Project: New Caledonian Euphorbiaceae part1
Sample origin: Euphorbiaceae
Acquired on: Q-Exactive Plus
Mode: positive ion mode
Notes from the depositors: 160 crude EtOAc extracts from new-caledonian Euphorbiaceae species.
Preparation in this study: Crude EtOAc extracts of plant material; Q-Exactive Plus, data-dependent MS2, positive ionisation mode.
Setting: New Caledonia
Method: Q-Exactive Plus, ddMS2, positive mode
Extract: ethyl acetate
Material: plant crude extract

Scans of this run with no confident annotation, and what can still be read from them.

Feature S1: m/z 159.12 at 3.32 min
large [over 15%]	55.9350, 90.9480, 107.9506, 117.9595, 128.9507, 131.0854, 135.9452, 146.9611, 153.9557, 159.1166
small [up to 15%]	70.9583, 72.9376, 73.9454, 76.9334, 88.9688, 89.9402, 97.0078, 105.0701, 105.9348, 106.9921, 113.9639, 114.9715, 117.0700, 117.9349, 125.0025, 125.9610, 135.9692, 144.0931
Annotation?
Formula: undetermined. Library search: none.

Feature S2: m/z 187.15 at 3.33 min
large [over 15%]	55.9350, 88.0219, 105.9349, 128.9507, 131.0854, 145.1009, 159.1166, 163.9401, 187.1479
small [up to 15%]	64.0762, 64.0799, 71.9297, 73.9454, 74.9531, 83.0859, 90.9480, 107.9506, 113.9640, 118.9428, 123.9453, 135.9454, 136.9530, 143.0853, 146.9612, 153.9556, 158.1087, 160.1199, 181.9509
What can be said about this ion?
By mass alone: 83.0859 C6H11+. Formula: undetermined. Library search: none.

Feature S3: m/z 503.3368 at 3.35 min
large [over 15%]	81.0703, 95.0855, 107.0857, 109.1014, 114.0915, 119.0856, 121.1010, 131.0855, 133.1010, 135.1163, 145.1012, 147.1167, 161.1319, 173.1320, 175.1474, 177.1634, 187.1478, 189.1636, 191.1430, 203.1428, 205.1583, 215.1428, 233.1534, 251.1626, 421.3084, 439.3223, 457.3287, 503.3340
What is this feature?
By mass alone: 173.1320 C13H17+, 131.0855 C10H11+, 119.0856 C9H11+, 114.0915 C6H12NO+, 109.1014 C8H13+, 107.0857 C8H11+, 95.0855 C7H11+, 81.0703 C6H9+. Formula: undetermined. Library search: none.

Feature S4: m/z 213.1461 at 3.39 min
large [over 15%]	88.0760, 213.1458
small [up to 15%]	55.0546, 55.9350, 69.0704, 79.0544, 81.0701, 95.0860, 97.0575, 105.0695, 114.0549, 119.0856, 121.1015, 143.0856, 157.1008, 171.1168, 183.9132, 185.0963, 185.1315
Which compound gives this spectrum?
Formula: undetermined. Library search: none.

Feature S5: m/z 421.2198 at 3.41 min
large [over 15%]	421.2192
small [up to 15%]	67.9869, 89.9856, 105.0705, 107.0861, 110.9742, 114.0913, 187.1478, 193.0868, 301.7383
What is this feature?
By mass alone: 114.0913 C6H12NO+, 107.0861 C8H11+, 105.0705 C8H9+. Formula: undetermined. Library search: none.

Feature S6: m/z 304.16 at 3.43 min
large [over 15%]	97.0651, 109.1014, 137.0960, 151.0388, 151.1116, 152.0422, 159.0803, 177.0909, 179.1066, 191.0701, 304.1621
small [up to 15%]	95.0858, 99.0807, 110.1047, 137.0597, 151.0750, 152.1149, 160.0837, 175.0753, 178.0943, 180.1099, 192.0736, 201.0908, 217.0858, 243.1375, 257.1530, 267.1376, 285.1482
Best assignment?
By mass alone: 99.0807 C6H11O+, 97.0651 C6H9O+, 95.0858 C7H11+. Formula: undetermined. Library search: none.

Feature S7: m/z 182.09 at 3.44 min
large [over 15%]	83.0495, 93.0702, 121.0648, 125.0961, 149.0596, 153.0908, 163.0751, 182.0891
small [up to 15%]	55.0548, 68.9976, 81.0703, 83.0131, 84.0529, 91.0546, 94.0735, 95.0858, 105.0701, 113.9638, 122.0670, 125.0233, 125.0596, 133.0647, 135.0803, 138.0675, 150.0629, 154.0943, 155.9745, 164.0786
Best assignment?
By mass alone: 83.0495 C5H7O+, 55.0548 C4H7+. Formula: undetermined. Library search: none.

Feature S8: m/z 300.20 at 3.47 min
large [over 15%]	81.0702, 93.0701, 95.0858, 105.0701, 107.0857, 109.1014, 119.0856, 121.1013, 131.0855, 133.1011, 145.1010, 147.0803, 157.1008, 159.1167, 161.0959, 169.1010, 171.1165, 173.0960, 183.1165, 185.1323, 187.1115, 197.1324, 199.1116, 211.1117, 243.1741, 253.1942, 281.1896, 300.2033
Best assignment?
By mass alone: 109.1014 C8H13+, 107.0857 C8H11+, 95.0858 C7H11+, 93.0701 C7H9+, 81.0702 C6H9+. Formula: undetermined. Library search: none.

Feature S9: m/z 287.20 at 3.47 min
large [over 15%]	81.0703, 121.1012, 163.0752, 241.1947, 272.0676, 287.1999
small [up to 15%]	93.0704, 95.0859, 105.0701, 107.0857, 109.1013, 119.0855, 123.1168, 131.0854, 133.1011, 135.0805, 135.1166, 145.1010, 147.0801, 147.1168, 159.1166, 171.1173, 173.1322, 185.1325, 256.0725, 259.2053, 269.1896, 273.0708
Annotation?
By mass alone: 173.1322 C13H17+, 171.1173 C13H15+, 135.0805 C9H11O+, 131.0854 C10H11+, 119.0855 C9H11+, 109.1013 C8H13+, 107.0857 C8H11+, 105.0701 C8H9+, 95.0859 C7H11+, 93.0704 C7H9+, 81.0703 C6H9+. Formula: undetermined. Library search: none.

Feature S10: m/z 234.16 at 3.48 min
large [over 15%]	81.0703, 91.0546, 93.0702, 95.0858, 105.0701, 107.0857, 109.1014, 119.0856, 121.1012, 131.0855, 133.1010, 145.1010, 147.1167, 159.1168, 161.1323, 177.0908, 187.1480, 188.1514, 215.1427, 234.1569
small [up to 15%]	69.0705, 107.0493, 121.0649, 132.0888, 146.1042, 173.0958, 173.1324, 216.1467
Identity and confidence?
By mass alone: 173.1324 C13H17+, 161.1323 C12H17+, 131.0855 C10H11+, 121.0649 C8H9O+, 119.0856 C9H11+, 109.1014 C8H13+, 107.0857 C8H11+, 107.0493 C7H7O+, 105.0701 C8H9+, 95.0858 C7H11+, 93.0702 C7H9+, 91.0546 C7H7+, 81.0703 C6H9+, 69.0705 C5H9+. Formula: undetermined. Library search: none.

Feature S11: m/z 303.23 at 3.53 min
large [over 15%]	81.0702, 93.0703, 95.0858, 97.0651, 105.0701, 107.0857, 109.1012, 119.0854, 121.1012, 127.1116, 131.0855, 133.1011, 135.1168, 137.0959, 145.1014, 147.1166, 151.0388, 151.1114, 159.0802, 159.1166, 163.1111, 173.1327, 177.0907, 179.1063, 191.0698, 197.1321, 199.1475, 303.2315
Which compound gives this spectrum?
By mass alone: 137.0959 C9H13O+, 131.0855 C10H11+, 127.1116 C8H15O+, 119.0854 C9H11+, 109.1012 C8H13+, 107.0857 C8H11+, 97.0651 C6H9O+, 95.0858 C7H11+, 93.0703 C7H9+, 81.0702 C6H9+. Formula: undetermined. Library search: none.

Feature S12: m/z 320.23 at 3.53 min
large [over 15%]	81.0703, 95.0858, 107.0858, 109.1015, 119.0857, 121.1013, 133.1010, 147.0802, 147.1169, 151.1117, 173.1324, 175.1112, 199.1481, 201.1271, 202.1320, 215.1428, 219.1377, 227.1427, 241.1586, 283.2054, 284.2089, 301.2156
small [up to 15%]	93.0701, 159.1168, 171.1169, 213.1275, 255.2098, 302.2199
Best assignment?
The ion is C20H31O3+. The selected precursor is its M+1 isotope peak. Confidence 0.91.

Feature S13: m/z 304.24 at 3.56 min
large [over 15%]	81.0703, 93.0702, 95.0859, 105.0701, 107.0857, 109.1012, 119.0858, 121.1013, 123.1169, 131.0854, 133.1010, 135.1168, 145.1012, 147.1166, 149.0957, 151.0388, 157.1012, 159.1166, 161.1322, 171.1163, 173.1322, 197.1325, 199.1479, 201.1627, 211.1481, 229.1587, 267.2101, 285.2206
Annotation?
By mass alone: 173.1322 C13H17+, 161.1322 C12H17+, 157.1012 C12H13+, 131.0854 C10H11+, 119.0858 C9H11+, 109.1012 C8H13+, 107.0857 C8H11+, 105.0701 C8H9+, 95.0859 C7H11+, 93.0702 C7H9+, 81.0703 C6H9+. Formula: undetermined. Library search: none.

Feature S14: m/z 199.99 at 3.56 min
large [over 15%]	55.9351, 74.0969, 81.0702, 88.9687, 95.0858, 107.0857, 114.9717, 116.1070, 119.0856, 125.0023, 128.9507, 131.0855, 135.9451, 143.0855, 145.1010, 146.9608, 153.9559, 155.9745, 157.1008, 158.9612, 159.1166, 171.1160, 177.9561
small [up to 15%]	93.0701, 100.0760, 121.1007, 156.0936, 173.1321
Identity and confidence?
Likely iron adduct ion: FeC4H13O3Cl+. Confidence 0.94.

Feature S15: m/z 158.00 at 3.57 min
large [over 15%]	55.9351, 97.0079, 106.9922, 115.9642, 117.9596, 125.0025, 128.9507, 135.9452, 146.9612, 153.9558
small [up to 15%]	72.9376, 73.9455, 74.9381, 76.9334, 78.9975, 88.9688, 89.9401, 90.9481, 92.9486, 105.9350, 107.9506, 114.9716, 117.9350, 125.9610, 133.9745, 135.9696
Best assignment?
Likely inorganic or metal-containing ion. Confidence 0.80.

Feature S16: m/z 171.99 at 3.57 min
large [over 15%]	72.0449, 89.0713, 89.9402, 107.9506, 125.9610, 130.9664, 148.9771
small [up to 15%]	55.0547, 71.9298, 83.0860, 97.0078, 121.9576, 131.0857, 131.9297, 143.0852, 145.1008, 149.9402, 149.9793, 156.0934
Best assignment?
Likely inorganic or metal-containing ion. Confidence 0.80.

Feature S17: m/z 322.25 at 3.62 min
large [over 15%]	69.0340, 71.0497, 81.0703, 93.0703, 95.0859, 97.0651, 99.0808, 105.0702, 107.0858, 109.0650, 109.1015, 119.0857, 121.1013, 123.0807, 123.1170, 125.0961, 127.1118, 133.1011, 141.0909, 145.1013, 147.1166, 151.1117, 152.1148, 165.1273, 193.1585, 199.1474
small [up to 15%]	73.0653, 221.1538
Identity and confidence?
By mass alone: 165.1273 C11H17O+, 151.1117 C10H15O+, 141.0909 C8H13O2+, 127.1118 C8H15O+, 125.0961 C8H13O+, 123.0807 C8H11O+, 119.0857 C9H11+, 109.1015 C8H13+, 109.0650 C7H9O+, 107.0858 C8H11+, 105.0702 C8H9+, 99.0808 C6H11O+, 97.0651 C6H9O+, 95.0859 C7H11+, 93.0703 C7H9+, 81.0703 C6H9+, 73.0653 C4H9O+, 71.0497 C4H7O+, 69.0340 C4H5O+. Formula: undetermined. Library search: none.

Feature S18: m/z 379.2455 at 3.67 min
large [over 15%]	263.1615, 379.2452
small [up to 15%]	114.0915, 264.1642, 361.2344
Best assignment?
By mass alone: 114.0915 C6H12NO+. Formula: undetermined. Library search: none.

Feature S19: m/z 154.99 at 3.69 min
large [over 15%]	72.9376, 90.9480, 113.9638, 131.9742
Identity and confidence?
Likely inorganic or metal-containing ion. Confidence 0.80.
